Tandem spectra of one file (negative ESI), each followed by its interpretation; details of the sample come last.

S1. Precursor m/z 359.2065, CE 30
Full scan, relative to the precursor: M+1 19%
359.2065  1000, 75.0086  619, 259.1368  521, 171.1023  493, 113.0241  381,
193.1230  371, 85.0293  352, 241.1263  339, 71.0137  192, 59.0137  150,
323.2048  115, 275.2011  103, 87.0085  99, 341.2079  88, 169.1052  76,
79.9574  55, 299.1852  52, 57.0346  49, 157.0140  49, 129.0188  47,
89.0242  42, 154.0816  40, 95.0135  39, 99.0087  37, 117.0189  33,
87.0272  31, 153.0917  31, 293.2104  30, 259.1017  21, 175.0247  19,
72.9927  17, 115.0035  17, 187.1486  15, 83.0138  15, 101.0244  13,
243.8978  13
Likely formula C18H32O7 ([M-H]-, ion C18H31O7-). Eluted at 5.1 min.
Assigned peaks: 57.0346 C3H5O-; 59.0137 C2H3O2-; 71.0137 C3H3O2-; 75.0086 C2H3O3-; 85.0293 C4H5O2-; 87.0085 C3H3O3-; 89.0242 C3H5O3-; 95.0135 C5H3O2-; 99.0087 C4H3O3-; 113.0241 C5H5O3-; 117.0189 C4H5O4-; 129.0188 C5H5O4-; 153.0917 C9H13O2-; 157.0140 C6H5O5-; 171.1023 C9H15O3-; 193.1230 C12H17O2-; 299.1852 C16H27O5- (C2H4O2 lost); 359.2065 C18H31O7- precursor

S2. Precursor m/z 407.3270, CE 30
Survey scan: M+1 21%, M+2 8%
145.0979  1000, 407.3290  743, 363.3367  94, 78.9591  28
Likely formula C24H44N2O3 ([M-H]-, ion C24H43N2O3-). Likely class: Carboxylic acids and derivatives. Eluted at 5.1 min.
Assigned peaks: 145.0979 C6H13N2O2-; 363.3367 C23H43N2O- (CO2 lost); 407.3290 C24H43N2O3- precursor

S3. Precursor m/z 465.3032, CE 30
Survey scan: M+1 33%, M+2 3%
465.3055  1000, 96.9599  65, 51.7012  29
Likely formula C27H46O4S ([M-H]-, ion C27H45O4S-). Likely class: Steroids and steroid derivatives. A better scan would help confirm this. Eluted at 5.1 min.
Chance of each structure for C27H46O4S [M-H]-: cholesterol sulfate, CC(C)CCCC(C)C1CCC2C3CC=C4CC(OS(=O)(=O)O)CCC4(C)C3CCC12C, p=0.32; CC(C)CCCC(C)C1CCC2C3CC=C4C(OS(=O)(=O)O)CCCC4(C)C3CCC12C, p=0.12; CC(CCC(C)(C)C)C1CCC2C3CC=C4CC(OS(=O)(=O)O)CCC4(C)C3CCC12C, p=0.08; CC(C)CCCC(C)C1CC2C3CC=C4CC(OS(=O)(=O)O)CCC4(C)C3CCC2(C)C1, p=0.06; CC(C)CCCC(C)C1CCC2C3CC=C4CCCC(OS(=O)(=O)O)C4(C)C3CCC12C, p=0.04; none of these, p=0.38
Assigned peaks: 96.9599 HO4S-; 465.3055 C27H45O4S- precursor

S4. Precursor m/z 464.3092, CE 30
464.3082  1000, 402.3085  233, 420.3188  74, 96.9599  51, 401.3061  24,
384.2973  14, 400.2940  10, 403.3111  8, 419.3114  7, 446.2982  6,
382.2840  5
Ion formula C27H43O6-; adduct and structure open. What was isolated is the M+1 isotope of that ion. Eluted at 5.2 min.

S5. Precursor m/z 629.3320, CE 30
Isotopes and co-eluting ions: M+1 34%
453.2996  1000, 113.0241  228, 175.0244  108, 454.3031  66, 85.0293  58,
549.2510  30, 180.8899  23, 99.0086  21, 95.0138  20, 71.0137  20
Best ion formula, uncertain: C35H49O10-. Eluted at 5.1 min.
Assigned peaks: 85.0293 C4H5O2-; 113.0241 C5H5O3-; 175.0244 C6H7O6-; 453.2996 C29H41O4-

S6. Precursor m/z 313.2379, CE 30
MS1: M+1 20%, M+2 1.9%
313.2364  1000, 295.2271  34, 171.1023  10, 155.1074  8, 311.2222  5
[M-H]- of C18H34O4; a weak lead is 8-[3-(2-hydroxyoctyl)oxiran-2-yl]octanoic acid, CCCCCCC(O)CC1OC1CCCCCCCC(=O)O or something close to it. Eluted at 5.1 min.
Chance of each structure for C18H34O4 [M-H]-: 18-hydroxy-(9,10)-epoxy-octadecanoate, O=C(O)CCCCCCCC1OC1CCCCCCCCO, p=0.14; 8-[3-(2-hydroxyoctyl)oxiran-2-yl]octanoic acid, CCCCCCC(O)CC1OC1CCCCCCCC(=O)O, p=0.10; none of these, p=0.76
Assigned peaks: 155.1074 C9H15O2-; 171.1023 C9H15O3-; 295.2271 C18H31O3- (H2O lost); 313.2364 C18H33O4- precursor

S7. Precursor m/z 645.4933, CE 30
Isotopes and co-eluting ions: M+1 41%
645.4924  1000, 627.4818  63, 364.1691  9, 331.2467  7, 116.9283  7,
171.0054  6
Likely formula C36H70O9 ([M-H]-, ion C36H69O9-). Eluted at 5.1 min.
Chance of each structure for C36H70O9 [M-H]-: O=C(O)CCCCCCCC(O)C(O)CCCCCCCCOC(=O)CCCCCCCC(O)C(O)CCCCCCCCO, p=0.24; O=C(O)CCCCCCCC(OC(CCCCCCCC(=O)O)C(O)CCCCCCCCO)C(O)CCCCCCCCO (in silico), p=0.03; none of these, p=0.73
Assigned peaks: 627.4818 C36H67O8- (H2O lost); 645.4924 C36H69O9- precursor

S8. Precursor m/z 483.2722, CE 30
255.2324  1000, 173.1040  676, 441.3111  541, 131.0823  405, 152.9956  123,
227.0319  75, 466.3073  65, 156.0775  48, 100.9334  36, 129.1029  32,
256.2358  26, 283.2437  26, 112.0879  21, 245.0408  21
Ion formula C27H40NaO6-; adduct and structure open. Another ion of the same compound would help confirm this. The spectrum may be mixed. Eluted at 5.1 min.

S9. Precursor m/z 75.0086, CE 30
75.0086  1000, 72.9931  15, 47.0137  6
Ion formula C2H3O3-; adduct and structure open. A better scan would help confirm this. Eluted at 5.1 min.

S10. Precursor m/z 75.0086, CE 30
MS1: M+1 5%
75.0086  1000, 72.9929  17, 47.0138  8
Ion formula C2H3O3-; adduct and structure open. A better scan would help confirm this. Eluted at 5.0 min.

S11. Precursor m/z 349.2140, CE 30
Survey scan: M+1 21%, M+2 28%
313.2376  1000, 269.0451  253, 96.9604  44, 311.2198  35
Likely formula C18H34O4 ([M+Cl]-, ion C18H34ClO4-). Likely class: Fatty Acyls. Eluted at 5.1 min.
Chance of each structure for C18H34O4 [M+Cl]-: 9-hydroxy-9-(5-pentyloxolan-2-yl)nonanoic acid, CCCCCC1CCC(C(O)CCCCCCCC(=O)O)O1, p=0.10; none of these, p=0.90
Assigned peaks: 313.2376 C18H33O4- (HCl lost)

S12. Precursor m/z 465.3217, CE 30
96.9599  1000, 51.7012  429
Best ion formula, uncertain: C27H45O6-. A better scan would help confirm this. The spectrum may be mixed. Eluted at 5.1 min.

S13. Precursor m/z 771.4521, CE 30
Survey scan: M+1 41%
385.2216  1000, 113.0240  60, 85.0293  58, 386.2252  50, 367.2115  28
Possibly a dimer of the ion at 385.2216. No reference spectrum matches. Formula: undetermined. Low-mass fragments fit 113.0240 C5H5O3-, 85.0293 C4H5O2-. Eluted at 5.1 min.

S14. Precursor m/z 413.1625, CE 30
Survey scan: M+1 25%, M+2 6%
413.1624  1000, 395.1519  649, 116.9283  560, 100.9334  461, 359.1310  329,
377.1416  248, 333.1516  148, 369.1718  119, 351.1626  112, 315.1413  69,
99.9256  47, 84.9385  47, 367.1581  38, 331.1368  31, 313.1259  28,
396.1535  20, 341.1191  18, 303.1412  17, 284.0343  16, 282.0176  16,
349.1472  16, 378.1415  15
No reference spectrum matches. Formula: undetermined. Mass differences fit H2O to 395.1519, 2 H2O to 377.1416, CO2 to 369.1718, 3 H2O to 359.1310. Eluted at 5.1 min.

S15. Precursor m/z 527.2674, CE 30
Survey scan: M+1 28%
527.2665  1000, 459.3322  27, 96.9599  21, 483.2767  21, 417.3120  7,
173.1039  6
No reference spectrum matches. Formula: undetermined. Mass differences fit CO2 to 483.2767. Low-mass fragments fit 173.1039 C6H13N4O2-. Eluted at 5.1 min.

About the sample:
Source: Mus musculus
MS platform: Thermo Orbitrap Exploris 120
Run details: dose: 12 mg/kg; treatment: sodium fluoride (gavage); strain: C57BL/6J; time: 8 weeks; material: ileal contents; extract: 80% methanol-water
Study: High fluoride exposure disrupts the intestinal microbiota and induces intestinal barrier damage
